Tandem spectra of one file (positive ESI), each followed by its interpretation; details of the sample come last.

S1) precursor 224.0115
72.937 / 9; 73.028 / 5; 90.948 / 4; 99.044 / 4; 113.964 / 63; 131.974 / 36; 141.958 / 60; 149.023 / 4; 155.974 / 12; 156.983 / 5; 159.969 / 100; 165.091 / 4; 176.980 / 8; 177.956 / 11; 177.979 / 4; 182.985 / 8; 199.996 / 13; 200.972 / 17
Reads as iron adduct ion (FeC7H10N3O2+). Eluted at 1.7 min.

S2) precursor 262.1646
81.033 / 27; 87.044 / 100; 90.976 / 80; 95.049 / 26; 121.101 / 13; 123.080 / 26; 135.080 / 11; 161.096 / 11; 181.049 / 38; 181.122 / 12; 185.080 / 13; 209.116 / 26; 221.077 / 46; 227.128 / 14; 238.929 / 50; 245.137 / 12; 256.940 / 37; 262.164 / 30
Ion formula probably C12H24NO5+. Eluted at 1.8 min.
Peaks:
- 81.033 = C5H5O+
- 87.044 = C4H7O2+
- 95.049 = C6H7O+
- 121.101 = C9H13+
- 123.080 = C8H11O+
- 135.080 = C9H11O+
- 161.096 = C11H13O+
- 181.122 = C11H17O2+ loss of CH7NO3
- 185.080 = C9H13O4+ loss of C3H11NO
- 227.128 = C12H19O4+ loss of H2O + NH3
- 262.164 = C12H24NO5+ precursor

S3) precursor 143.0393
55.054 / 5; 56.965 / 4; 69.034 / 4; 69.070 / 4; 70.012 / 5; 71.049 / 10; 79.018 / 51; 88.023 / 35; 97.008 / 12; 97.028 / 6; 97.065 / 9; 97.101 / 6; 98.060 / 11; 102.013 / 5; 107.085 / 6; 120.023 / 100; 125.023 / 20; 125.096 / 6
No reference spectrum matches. Formula: undetermined. Fragments with one fitting formula: 98.060 C5H8NO+, 97.065 C6H9O+, 71.049 C4H7O+. Eluted at 1.8 min.

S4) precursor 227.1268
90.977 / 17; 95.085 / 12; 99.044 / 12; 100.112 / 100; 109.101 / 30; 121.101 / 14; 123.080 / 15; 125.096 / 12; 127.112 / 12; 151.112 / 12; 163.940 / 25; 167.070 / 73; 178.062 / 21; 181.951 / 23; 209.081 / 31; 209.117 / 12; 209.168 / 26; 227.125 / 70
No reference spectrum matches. Formula: undetermined. Neutral losses: H2O to 209.117, C5H8O4 to 95.085. Fragments with one fitting formula: 167.070 C9H11O3+, 151.112 C10H15O+, 127.112 C8H15O+, 125.096 C8H13O+, 123.080 C8H11O+, 121.101 C9H13+, 109.101 C8H13+, 99.044 C5H7O2+, 95.085 C7H11+. Eluted at 1.8 min.

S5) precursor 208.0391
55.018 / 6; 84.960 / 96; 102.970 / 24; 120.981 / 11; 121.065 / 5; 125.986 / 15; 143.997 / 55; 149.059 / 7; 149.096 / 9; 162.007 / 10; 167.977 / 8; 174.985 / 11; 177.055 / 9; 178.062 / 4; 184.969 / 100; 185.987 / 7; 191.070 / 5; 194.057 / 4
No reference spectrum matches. Formula: undetermined. Fragments with one fitting formula: 55.018 C3H3O+. Eluted at 1.8 min.

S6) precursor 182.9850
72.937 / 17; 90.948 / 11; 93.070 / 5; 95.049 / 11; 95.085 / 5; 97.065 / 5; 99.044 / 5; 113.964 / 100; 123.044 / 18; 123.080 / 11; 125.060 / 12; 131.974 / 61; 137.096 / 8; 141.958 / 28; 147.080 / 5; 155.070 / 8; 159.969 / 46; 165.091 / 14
Reads as iron adduct ion (FeC5H7N2O2+). A better scan would help confirm this. Eluted at 1.8 min.

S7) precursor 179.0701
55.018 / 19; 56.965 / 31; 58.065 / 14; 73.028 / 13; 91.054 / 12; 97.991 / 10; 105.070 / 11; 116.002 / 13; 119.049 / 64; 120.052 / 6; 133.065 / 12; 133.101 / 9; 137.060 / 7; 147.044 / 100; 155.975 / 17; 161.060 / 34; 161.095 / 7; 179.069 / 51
Ion C10H11O3+, likely [M+H]+ of C10H10O3; structure open. A better scan would help confirm this. Eluted at 1.8 min.
Chance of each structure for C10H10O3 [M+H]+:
- Coniferyl aldehyde, COc1cc(C=CC=O)ccc1O, p=20%
- 3-(3-hydroxy-4-methoxyphenyl)prop-2-enal, COc1ccc(C=CC=O)cc1O, p=5%
- Methyl 4-hydroxycinnamate, COC(=O)C=Cc1ccc(O)cc1, p=3%
- something else, p=72%
Peaks:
- 55.018 = C3H3O+
- 73.028 = C3H5O2+
- 91.054 = C7H7+ loss of C3H4O3
- 105.070 = C8H9+ loss of C2H2O3
- 119.049 = C8H7O+ loss of C2H4O2
- 133.065 = C9H9O+ loss of CH2O2
- 137.060 = C8H9O2+ loss of C2H2O
- 147.044 = C9H7O2+ loss of CH4O
- 161.060 = C10H9O2+ loss of H2O
- 179.069 = C10H11O3+ precursor

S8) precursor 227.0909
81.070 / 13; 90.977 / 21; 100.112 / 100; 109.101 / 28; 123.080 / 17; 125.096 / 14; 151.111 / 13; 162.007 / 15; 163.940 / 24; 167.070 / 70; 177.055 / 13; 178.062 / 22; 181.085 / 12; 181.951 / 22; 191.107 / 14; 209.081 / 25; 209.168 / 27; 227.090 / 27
Ion C11H15O5+, likely [M+H]+ of C11H14O5; structure open. Eluted at 1.8 min.
Peaks:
- 81.070 = C6H9+
- 109.101 = C8H13+
- 123.080 = C8H11O+
- 125.096 = C8H13O+
- 167.070 = C9H11O3+ loss of C2H4O2
- 177.055 = C10H9O3+ loss of CH6O2
- 178.062 = C10H10O3+•
- 181.085 = C10H13O3+ loss of CH2O2
- 209.081 = C11H13O4+ loss of H2O
- 227.090 = C11H15O5+ precursor

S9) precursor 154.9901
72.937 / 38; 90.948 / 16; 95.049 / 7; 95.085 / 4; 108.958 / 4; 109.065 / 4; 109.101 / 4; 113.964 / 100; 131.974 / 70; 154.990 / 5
Reads as inorganic or metal-containing ion. Eluted at 1.8 min.

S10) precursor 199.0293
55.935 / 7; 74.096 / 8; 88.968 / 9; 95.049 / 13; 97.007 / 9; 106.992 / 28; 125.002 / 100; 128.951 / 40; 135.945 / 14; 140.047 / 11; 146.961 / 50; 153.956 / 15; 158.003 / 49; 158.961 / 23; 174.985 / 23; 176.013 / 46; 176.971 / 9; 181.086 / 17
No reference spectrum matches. Formula: undetermined. Eluted at 1.8 min.

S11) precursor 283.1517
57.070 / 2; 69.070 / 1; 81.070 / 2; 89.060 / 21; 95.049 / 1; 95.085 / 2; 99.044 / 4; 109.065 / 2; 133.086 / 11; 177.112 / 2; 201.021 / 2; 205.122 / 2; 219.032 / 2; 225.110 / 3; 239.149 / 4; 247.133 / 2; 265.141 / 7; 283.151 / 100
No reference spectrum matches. Ranked ion formulas (unconfirmed): C13H24NaO5+ (score 0.30, explains 78%). Neutral losses: H2O to 265.141. Fragments with one fitting formula: 133.086 C6H13O3+, 99.044 C5H7O2+, 95.085 C7H11+, 95.049 C6H7O+, 89.060 C4H9O2+, 81.070 C6H9+, 69.070 C5H9+, 57.070 C4H9+. Eluted at 1.8 min.

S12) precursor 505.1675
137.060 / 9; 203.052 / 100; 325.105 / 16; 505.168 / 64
Tentatively Hovetrichoside A, COc1cc(C(CO)C(OC2OC(CO)C(O)C(O)C2O)c2ccc(O)c(OC)c2)ccc1O or a related isomer (C23H30O11, [M+Na]+). Eluted at 1.8 min.
Chance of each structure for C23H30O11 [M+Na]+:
- Hovetrichoside A, COc1cc(C(CO)C(OC2OC(CO)C(O)C(O)C2O)c2ccc(O)c(OC)c2)ccc1O, p=61%
- something else, p=39%
Peaks:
- 137.060 = C8H9O2+
- 203.052 = C6H12NaO6+
- 325.105 = C17H18NaO5+
- 505.168 = C23H30NaO11+ precursor

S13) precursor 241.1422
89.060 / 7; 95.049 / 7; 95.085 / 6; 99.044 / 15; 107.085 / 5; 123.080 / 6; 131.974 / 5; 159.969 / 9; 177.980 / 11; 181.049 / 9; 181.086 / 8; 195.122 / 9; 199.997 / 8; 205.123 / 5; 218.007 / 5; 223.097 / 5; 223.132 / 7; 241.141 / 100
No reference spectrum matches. Formula: undetermined. Neutral losses: H2O to 223.132, C6H10O4 to 95.085. Fragments with one fitting formula: 123.080 C8H11O+, 107.085 C8H11+, 99.044 C5H7O2+, 95.085 C7H11+, 95.049 C6H7O+, 89.060 C4H9O2+. Eluted at 1.9 min.

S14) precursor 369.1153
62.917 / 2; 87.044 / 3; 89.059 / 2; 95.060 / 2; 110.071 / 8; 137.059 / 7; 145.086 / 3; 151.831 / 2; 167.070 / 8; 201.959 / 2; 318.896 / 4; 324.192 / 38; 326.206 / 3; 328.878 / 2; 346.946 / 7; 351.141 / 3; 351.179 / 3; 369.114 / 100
Ion formula probably C15H22NaO9+. A better scan would help confirm this. Eluted at 1.9 min.

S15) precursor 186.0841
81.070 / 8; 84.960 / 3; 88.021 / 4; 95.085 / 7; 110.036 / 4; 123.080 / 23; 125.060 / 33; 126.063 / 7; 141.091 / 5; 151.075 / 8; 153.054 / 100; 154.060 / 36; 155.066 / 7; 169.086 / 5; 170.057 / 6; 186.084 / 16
Ion C9H13O4+, likely [M+H]+ of C9H12O4; structure open. The selected precursor is its M+1 isotope peak. Eluted at 1.9 min.

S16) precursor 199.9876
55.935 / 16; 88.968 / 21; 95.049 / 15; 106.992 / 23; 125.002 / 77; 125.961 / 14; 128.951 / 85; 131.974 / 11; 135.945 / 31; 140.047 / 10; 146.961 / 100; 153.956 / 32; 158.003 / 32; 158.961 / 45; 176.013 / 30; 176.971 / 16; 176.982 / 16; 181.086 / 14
Reads as iron adduct ion (FeC5H8N2O3+). Eluted at 1.9 min.

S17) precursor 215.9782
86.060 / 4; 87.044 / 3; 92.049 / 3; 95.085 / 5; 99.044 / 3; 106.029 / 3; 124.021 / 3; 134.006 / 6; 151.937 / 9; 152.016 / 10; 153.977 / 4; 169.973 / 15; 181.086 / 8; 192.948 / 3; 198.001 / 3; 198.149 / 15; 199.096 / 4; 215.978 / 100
Likely 2-Benzothiazolesulfonic acid, O=S(=O)(O)c1nc2ccccc2s1 or a close isomer (C7H5NO3S2, [M+H]+). Eluted at 1.9 min.

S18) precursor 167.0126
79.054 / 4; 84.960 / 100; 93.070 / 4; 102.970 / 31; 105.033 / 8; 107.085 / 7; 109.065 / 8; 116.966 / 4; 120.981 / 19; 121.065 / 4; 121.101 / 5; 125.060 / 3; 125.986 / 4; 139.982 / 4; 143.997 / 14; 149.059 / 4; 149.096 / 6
Reads as inorganic or metal-containing ion. Eluted at 1.9 min.

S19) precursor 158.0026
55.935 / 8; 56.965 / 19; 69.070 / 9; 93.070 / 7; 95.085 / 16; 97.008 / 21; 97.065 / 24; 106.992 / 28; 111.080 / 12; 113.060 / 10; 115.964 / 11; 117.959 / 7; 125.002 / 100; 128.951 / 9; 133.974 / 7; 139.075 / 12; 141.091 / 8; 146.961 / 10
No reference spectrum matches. Formula: undetermined. Eluted at 1.9 min.

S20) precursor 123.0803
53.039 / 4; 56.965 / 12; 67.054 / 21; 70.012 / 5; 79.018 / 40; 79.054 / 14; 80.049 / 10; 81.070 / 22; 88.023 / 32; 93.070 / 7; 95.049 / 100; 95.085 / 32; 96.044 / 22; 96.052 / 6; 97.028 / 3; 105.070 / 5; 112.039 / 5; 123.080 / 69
Ion C8H11O+, likely [M+H]+ of C8H10O; structure open. Eluted at 1.9 min.
Peaks:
- 53.039 = C4H5+ loss of C4H6O
- 67.054 = C5H7+ loss of C3H4O
- 79.018 = C5H3O+ loss of C3H8
- 79.054 = C6H7+ loss of C2H4O
- 81.070 = C6H9+ loss of C2H2O
- 93.070 = C7H9+ loss of CH2O
- 95.049 = C6H7O+ loss of C2H4
- 95.085 = C7H11+ loss of CO
- 105.070 = C8H9+ loss of H2O
- 123.080 = C8H11O+ precursor

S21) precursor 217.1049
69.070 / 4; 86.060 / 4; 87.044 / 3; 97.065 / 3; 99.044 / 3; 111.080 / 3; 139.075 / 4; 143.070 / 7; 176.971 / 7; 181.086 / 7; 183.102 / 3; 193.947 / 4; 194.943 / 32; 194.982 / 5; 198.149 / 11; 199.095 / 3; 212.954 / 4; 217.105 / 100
Ion formula probably C9H14N4NaO+. A better scan would help confirm this. Eluted at 1.9 min.

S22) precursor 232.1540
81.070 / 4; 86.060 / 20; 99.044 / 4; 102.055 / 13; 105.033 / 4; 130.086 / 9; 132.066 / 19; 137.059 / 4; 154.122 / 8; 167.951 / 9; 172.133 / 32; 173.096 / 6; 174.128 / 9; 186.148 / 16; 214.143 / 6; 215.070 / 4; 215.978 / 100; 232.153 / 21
Ion formula probably C11H22NO4+. Eluted at 2.0 min.

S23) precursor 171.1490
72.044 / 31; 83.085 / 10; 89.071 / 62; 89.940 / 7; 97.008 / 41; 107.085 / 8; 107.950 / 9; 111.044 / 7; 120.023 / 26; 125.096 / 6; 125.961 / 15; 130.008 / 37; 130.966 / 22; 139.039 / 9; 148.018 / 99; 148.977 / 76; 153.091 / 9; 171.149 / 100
Ion formula C9H19N2O+; adduct and structure open. A better scan would help confirm this. Much of the strong signal is not assigned to this ion. Eluted at 2.0 min.

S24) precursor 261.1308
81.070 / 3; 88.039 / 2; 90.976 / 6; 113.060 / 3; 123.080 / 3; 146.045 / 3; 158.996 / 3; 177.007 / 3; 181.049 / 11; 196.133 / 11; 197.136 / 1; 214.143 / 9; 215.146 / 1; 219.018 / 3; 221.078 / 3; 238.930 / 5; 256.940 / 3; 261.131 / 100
Ion formula C10H22NaO6+; adduct and structure open. Another ion of the same compound would help confirm this. Eluted at 2.0 min.

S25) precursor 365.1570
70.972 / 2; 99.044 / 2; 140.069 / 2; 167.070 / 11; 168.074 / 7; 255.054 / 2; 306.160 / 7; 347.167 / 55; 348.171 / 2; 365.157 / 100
Ion formula probably C14H30KO8+. Another ion of the same compound would help confirm this. Eluted at 2.0 min.

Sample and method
Source given for the study: built environment
Instrument: Q Exactive
Preparation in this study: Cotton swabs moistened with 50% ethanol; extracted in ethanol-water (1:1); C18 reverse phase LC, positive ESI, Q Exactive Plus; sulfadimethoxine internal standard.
Setting: office building
Method: C18 positive ESI Q Exactive Plus
Material: wood surface swab
Surface location: couch_Rarmrest
Extract: 50% ethanol
Data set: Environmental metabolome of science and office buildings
